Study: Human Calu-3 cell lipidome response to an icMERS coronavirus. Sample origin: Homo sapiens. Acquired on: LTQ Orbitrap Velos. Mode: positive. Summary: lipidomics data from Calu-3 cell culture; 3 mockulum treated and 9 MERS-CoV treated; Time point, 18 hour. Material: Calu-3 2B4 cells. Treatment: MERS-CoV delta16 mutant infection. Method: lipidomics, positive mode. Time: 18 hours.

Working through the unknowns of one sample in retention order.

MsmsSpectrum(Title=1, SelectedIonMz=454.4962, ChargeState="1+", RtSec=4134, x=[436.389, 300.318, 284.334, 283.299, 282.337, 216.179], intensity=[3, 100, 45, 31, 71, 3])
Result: Ion formula C30H64NO+; adduct and structure open. A better scan would help confirm this. Some main peaks are unassigned, so the spectrum may be mixed.

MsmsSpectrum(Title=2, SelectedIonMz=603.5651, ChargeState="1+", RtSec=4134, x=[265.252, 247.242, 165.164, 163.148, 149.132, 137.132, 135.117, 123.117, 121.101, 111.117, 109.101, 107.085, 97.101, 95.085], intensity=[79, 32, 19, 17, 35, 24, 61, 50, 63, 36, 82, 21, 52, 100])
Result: Best ion formula, uncertain: C38H76NaO3+. Another ion of the same compound would help confirm this. (p = 0.57).
Peaks: 95.085 C7H11+; 97.101 C7H13+; 107.085 C8H11+; 109.101 C8H13+; 111.117 C8H15+; 121.101 C9H13+; 123.117 C9H15+; 135.117 C10H15+; 137.132 C10H17+; 149.132 C11H17+; 163.148 C12H19+; 165.164 C12H21+; 247.242 C18H31+; 265.252 C18H33O+

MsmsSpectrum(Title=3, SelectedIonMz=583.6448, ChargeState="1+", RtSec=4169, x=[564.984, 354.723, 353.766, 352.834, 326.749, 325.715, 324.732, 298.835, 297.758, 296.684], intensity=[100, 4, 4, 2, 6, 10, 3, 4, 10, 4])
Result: Reads as inorganic or metal-containing ion. (p = 0.65)

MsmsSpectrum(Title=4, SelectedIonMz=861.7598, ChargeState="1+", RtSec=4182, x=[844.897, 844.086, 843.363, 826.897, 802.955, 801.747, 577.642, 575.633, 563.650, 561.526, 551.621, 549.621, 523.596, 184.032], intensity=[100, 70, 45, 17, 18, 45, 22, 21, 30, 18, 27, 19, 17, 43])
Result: Best ion formula, uncertain: C53H101N2O6+. Another ion of the same compound would help confirm this.

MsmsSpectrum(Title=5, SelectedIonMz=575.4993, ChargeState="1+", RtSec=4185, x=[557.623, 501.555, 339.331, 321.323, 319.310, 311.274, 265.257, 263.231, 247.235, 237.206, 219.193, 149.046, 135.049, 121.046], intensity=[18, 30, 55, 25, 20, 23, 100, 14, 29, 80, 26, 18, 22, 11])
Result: Best ion formula, uncertain: C37H67O4+. A better scan would help confirm this. Some main peaks are unassigned, so the spectrum may be mixed.

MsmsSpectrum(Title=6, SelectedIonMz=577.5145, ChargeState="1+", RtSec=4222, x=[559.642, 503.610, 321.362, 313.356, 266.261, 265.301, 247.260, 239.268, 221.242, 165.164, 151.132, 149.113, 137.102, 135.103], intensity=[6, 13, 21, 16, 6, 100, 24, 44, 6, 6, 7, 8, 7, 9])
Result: Ion formula C37H69O4+; adduct and structure open. A better scan would help confirm this.

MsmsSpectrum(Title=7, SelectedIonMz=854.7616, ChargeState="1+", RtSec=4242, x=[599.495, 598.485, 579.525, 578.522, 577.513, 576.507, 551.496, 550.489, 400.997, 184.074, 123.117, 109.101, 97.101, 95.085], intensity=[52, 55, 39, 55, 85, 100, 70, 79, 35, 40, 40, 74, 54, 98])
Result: Low-mass fragments fit 123.117 C9H15+, 109.101 C8H13+, 97.101 C7H13+, 95.085 C7H11+. Formula: undetermined. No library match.

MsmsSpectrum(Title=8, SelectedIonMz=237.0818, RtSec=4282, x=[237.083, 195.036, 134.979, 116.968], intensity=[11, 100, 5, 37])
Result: Likely calcium adduct ion: CaC8H21O3S+. (p = 0.93)
